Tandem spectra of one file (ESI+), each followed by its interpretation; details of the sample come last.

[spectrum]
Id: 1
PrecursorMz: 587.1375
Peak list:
215.000 / 7
283.065 / 9
284.063 / 7
313.075 / 12
335.047 / 8 "C8H15O14+"
337.065 / 8 "C17H14NaO6+"
365.065 / 8
387.035 / 8 "C18H11O10+"
387.058 / 10 "C15H15O12+"
405.045 / 13
415.093 / 7
434.115 / 7
437.082 / 18
438.087 / 8
455.091 / 35 "C21H20NaO10+"
516.139 / 7
518.609 / 11
519.335 / 7
584.124 / 23
585.108 / 10
585.142 / 12
587.141 / 100 "C26H28NaO14+ precursor"
Assignment: Ion formula probably C26H28NaO14+. Confidence 0.84. Retention 135 s.

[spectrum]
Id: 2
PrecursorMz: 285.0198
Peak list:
80.053 / 3
92.051 / 6
108.012 / 6 "C2H6NO2S+"
108.046 / 29
114.104 / 4
117.084 / 3
130.014 / 6
136.122 / 3
156.011 / 100 "C6H6NO2S+ (*S(=O)(=O)c1ccc(N)cc1)"
157.014 / 14
179.110 / 4
188.010 / 3
210.967 / 3
239.143 / 3
244.998 / 3
285.019 / 60 "C10H10ClN4O2S+ precursor"
Assignment: Likely Sulfachloropyridazine, Nc1ccc(S(=O)(=O)Nc2ccc(Cl)nn2)cc1 (C10H9ClN4O2S, [M+H]+). Class: Benzene and substituted derivatives. Confidence 0.87. Retention 136 s.
Chance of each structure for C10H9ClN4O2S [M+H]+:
Sulfachloropyridazine, Nc1ccc(S(=O)(=O)Nc2ccc(Cl)nn2)cc1: 0.87
Sulfaclozine, Nc1ccc(S(=O)(=O)Nc2cncc(Cl)n2)cc1: 0.04
none of these: 0.09

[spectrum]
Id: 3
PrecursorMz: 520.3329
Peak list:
89.058 / 31 "C4H9O2+ (*CCOCCO)"
123.118 / 3
125.099 / 3
126.096 / 4
130.082 / 5
133.084 / 22
148.087 / 3
160.077 / 3
175.037 / 4 "C10H7O3+"
177.114 / 13
221.139 / 3
235.176 / 3
265.161 / 3
302.095 / 3
321.148 / 3
343.084 / 5
503.303 / 100 "C22H47O12+"
504.313 / 26
505.311 / 12
517.190 / 4
518.318 / 5
520.331 / 62 "C22H50NO12+ precursor"
Assignment: Likely undecaethylene glycol, OCCOCCOCCOCCOCCOCCOCCOCCOCCOCCOCCO (C22H46O12, [M+NH4]+). Class: Organooxygen compounds. Confidence 0.81. Retention 136 s.
Chance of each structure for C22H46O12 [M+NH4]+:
undecaethylene glycol, OCCOCCOCCOCCOCCOCCOCCOCCOCCOCCOCCO: 0.81
none of these: 0.19

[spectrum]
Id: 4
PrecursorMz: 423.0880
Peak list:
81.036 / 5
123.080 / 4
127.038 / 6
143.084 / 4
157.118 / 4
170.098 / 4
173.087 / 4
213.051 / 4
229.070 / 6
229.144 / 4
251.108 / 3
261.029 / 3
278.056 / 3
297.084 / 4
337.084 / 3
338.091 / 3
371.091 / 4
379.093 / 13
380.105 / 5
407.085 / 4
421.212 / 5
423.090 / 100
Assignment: Ion formula probably C17H20NaO11+. A better scan would help confirm this. Retention 140 s.

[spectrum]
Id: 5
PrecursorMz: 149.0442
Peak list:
115.000 / 6
133.013 / 22 "C4H5O5+"
149.043 / 100 "C5H9O5+ precursor"
Assignment: Ion formula probably C5H9O5+. A better scan would help confirm this. Confidence 0.83. Retention 141 s.
Chance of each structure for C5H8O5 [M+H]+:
Ribono-1,4-lactone, O=C1OC(CO)C(O)C1O: 0.13
none of these: 0.87

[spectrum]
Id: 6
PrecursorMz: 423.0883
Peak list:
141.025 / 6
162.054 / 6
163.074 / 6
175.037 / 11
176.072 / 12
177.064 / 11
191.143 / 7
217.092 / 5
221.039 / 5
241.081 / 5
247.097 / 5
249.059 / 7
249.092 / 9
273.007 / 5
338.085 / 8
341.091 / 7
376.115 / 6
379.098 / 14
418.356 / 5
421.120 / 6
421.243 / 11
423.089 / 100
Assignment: Ion formula probably C17H20NaO11+. A better scan would help confirm this. Retention 141 s.

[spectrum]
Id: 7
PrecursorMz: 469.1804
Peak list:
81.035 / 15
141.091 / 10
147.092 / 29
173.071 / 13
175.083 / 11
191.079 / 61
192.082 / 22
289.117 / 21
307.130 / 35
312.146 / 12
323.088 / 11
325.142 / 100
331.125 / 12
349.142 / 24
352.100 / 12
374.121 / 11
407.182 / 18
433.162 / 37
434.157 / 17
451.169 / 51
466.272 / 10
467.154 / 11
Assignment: Precursor loses H2O to 451.169, C6H10O5 to 307.130, C6H12O6 to 289.117. No confident formula. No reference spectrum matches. Retention 142 s.

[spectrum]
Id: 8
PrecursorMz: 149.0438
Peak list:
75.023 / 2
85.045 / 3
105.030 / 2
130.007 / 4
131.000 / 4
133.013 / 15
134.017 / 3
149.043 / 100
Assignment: Ion formula probably C6H13S2+. A better scan would help confirm this. Retention 142 s.

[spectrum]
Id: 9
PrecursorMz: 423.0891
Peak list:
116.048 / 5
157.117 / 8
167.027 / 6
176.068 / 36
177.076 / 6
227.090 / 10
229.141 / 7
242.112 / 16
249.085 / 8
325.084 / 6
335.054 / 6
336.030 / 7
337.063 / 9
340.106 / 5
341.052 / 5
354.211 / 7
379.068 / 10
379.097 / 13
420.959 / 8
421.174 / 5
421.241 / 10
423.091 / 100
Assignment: Ion formula probably C17H20NaO11+. A better scan would help confirm this. Retention 143 s.

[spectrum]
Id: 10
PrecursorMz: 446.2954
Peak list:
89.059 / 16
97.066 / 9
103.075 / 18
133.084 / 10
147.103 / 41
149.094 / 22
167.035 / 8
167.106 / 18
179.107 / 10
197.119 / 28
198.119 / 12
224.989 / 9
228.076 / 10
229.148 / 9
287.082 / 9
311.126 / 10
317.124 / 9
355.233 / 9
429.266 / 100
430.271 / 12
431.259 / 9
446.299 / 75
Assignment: Precursor loses NH3 to 429.266. Fragments with one fitting formula: 97.066 C6H9O+, 89.059 C4H9O2+. Possible markers: 89.059 (polyethylene glycol unit). No confident formula. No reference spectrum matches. Retention 144 s.

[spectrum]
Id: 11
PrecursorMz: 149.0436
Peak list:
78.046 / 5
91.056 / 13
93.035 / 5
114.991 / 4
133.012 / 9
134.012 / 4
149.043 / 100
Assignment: Ion formula probably C5H9O5+. A better scan would help confirm this. Retention 144 s.

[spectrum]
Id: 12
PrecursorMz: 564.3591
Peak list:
89.057 / 14
115.042 / 6
127.037 / 8
132.041 / 10
133.083 / 17
145.024 / 17
177.053 / 100 "C10H9O3+"
177.104 / 6
283.059 / 8
313.082 / 10
337.065 / 10
362.163 / 7 "C12H28NO11+"
433.108 / 33
455.054 / 6
470.689 / 6
547.329 / 53 "C24H51O13+"
548.257 / 8
548.336 / 11
549.332 / 6
561.330 / 12
562.299 / 9
564.362 / 74 "C24H54NO13+ precursor"
Assignment: Likely dodecaethylene glycol, OCCOCCOCCOCCOCCOCCOCCOCCOCCOCCOCCOCCO (C24H50O13, [M+NH4]+). A better scan would help confirm this. Confidence 0.78. Retention 145 s.
Chance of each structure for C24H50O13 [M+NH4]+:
dodecaethylene glycol, OCCOCCOCCOCCOCCOCCOCCOCCOCCOCCOCCOCCO: 0.78
none of these: 0.22

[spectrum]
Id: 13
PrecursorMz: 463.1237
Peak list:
104.029 / 11
128.056 / 11
133.083 / 14
149.095 / 12 "C10H13O+"
217.131 / 11
253.141 / 11
298.066 / 13
300.070 / 10
311.145 / 17
313.068 / 42 "C17H13O6+"
314.078 / 12
339.047 / 12
340.045 / 17
343.081 / 92 "C18H15O7+"
353.102 / 29 "C20H17O6+"
367.074 / 17
373.087 / 13 "C19H17O8+"
409.091 / 17 "C22H17O8+"
427.082 / 13
446.116 / 17
461.232 / 19
463.122 / 100 "C22H23O11+ precursor"
Assignment: Ion formula probably C22H23O11+. Confidence 0.87. Retention 145 s.

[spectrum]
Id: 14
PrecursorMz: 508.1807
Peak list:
81.037 / 5
85.031 / 6
130.090 / 5
146.061 / 6
161.096 / 5 "C11H13O+"
188.072 / 6
200.081 / 6
207.132 / 5
210.089 / 17 "C14H12NO+"
229.085 / 5 "C14H13O3+"
242.117 / 41 "C15H16NO2+"
243.122 / 10
258.113 / 5 "C15H16NO3+"
260.126 / 32 "C15H18NO3+"
261.128 / 10
287.081 / 6
302.184 / 5
308.214 / 5
316.040 / 5
341.116 / 5 "C23H17O3+"
400.650 / 5
508.182 / 100 "C24H30NO11+ precursor"
Assignment: C24H30NO11+; most likely C24H29NO11 as [M+H]+. No structure assigned. A better scan would help confirm this. Confidence 0.86. Retention 146 s.

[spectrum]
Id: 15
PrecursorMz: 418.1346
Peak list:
85.027 / 26 "C4H5O2+"
87.000 / 13
89.066 / 11
103.037 / 10 "C4H7O3+"
107.087 / 10 "C8H11+"
127.042 / 35
141.090 / 17 "C8H13O2+"
143.072 / 17
145.048 / 100 "C6H9O4+"
151.108 / 14
153.054 / 62 "C8H9O3+"
159.026 / 43
169.123 / 19 "C10H17O2+"
177.042 / 19
183.109 / 10
231.042 / 12
238.185 / 11
249.058 / 17 "C9H13O8+"
261.082 / 14 "C7H17O10+"
318.196 / 37
329.170 / 10
399.251 / 11
Assignment: Ion formula probably C17H24NO11+. A better scan would help confirm this. Confidence 0.82. Retention 146 s.

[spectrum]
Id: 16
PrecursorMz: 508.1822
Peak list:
87.037 / 6
105.021 / 8
121.066 / 9 "C8H9O+"
130.063 / 7 "C9H8N+"
159.025 / 6
177.053 / 6 "C10H9O3+"
188.069 / 32 "C11H10NO2+"
189.076 / 9 "C8H13O5+"
203.043 / 7
207.065 / 8 "C11H11O4+"
210.092 / 11 "C14H12NO+"
212.074 / 10 "C6H14NO7+"
242.119 / 59 "C15H16NO2+"
243.124 / 12
245.077 / 8
258.106 / 11
260.128 / 30 "C15H18NO3+"
261.130 / 12
303.159 / 6 "C18H23O4+"
304.135 / 7 "C13H22NO7+"
325.092 / 8 "C15H17O8+"
508.179 / 100 "C24H30NO11+ precursor"
Assignment: C24H30NO11+; most likely C24H29NO11 as [M+H]+. No structure assigned. A better scan would help confirm this. Confidence 0.86. Retention 147 s.

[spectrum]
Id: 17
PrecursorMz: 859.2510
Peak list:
85.027 / 11 "C4H5O2+"
145.050 / 18 "C6H9O4+"
153.017 / 22 "C7H5O4+"
177.055 / 34 "C10H9O3+"
195.023 / 14
219.029 / 14 "C11H7O5+"
231.028 / 9 "C12H7O5+"
263.056 / 8 "C13H11O6+"
301.073 / 11 "C9H17O11+"
303.085 / 100 "C16H15O6+"
304.088 / 22
305.092 / 10
327.089 / 13 "C11H19O11+"
345.099 / 20 "C11H21O12+"
346.098 / 10
369.102 / 13 "C13H21O12+"
431.136 / 14
432.144 / 9
449.142 / 8 "C22H25O10+"
515.112 / 13
533.152 / 8
551.134 / 21 "C25H27O14+"
Assignment: Ion formula probably C37H47O23+. Confidence 0.63. Retention 147 s.
Chance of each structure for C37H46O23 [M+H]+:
COc1ccc(C2CC(=O)c3c(O)cc(OC4OC(COC5OC(C)C(O)C(O)C5O)C(O)C(O)C4OC4OC(COC(=O)CC(=O)O)C(O)C(O)C4O)cc3O2)cc1O (in silico): 0.10
none of these: 0.90

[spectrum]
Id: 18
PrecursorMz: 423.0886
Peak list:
85.030 / 1
121.102 / 1 "C9H13+"
128.044 / 1
137.135 / 1
138.127 / 1
153.051 / 1 "C6H10NaO3+"
153.138 / 1
157.124 / 1
175.036 / 1 "C8H8NaO3+"
199.065 / 1
204.070 / 1
206.122 / 1
227.050 / 1
229.084 / 1
231.050 / 1 "C9H11O7+"
271.043 / 2
337.086 / 2 "C14H18NaO8+"
379.099 / 15 "C16H20NaO9+"
380.100 / 3
386.202 / 1
421.192 / 1
423.088 / 100 "C17H20NaO11+ precursor"
Assignment: Ion formula probably C17H20NaO11+. Confidence 0.56. Retention 148 s.

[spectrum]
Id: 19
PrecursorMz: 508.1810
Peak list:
109.027 / 5 "C6H5O2+"
130.062 / 13
137.059 / 4 "C8H9O2+"
158.066 / 5
160.070 / 4
162.053 / 3 "C9H8NO2+"
184.083 / 4 "C5H14NO6+"
188.071 / 31 "C11H10NO2+"
189.072 / 7
200.070 / 7 "C12H10NO2+"
210.091 / 5 "C14H12NO+"
212.072 / 5 "C13H10NO2+"
212.103 / 4
242.115 / 47 "C15H16NO2+"
243.121 / 11
258.112 / 10 "C15H16NO3+"
260.127 / 32 "C15H18NO3+"
261.130 / 4
273.077 / 4
345.091 / 4
466.184 / 5
508.180 / 100 "C24H30NO11+ precursor"
Assignment: C24H30NO11+; most likely C24H29NO11 as [M+H]+. No structure assigned. A better scan would help confirm this. Confidence 0.86. Retention 148 s.

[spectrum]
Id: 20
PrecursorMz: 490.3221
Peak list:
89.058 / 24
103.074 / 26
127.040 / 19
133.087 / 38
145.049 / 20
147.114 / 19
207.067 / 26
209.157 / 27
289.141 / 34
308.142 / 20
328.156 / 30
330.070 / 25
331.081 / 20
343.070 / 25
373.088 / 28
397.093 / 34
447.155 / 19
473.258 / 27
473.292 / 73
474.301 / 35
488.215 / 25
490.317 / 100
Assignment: Composition C21H48NO11+; not identified further. A better scan would help confirm this. Some main peaks are unassigned, so the spectrum may be mixed. Retention 150 s.

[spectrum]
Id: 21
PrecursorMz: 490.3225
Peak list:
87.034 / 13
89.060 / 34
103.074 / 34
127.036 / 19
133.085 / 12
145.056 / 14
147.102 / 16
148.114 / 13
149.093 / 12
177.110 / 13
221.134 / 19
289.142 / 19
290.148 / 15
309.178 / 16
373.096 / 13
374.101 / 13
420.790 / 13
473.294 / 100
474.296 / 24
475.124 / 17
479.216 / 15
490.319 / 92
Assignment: Composition C21H48NO11+; not identified further. A better scan would help confirm this. Retention 151 s.

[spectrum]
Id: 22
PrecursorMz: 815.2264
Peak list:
97.028 / 6 "C5H5O2+"
146.041 / 5
148.065 / 5
153.057 / 4
187.026 / 5
187.049 / 6
246.062 / 5
290.081 / 4
302.037 / 5
303.044 / 5
332.055 / 22
346.109 / 7
347.072 / 100 "C17H15O8+"
348.079 / 16
349.078 / 8
395.178 / 9 "C31H23+"
439.086 / 4 "C19H19O12+"
488.198 / 6
525.174 / 6 "C28H29O10+"
653.172 / 9
655.288 / 4
813.328 / 6
Assignment: Ion formula probably C35H43O22+. Confidence 0.58. Retention 151 s.
Chance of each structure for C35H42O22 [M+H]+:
COc1cc(-c2oc3c(OC)c(O)cc(O)c3c(=O)c2OC2OC(COC(=O)CC(C)(O)CC(=O)OC3OC(CO)C(O)C(O)C3O)C(O)C(O)C2O)ccc1O: 0.13
none of these: 0.87

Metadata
Species: Citrus sinensis
MS platform: maXis 4G
Study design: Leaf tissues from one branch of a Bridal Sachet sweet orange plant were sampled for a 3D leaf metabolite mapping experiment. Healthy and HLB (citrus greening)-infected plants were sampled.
Run details: material: leaf; extract: ethanol (100%)
Title: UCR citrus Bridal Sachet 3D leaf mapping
Tags: citrus, orange, HLB, greening, leaf
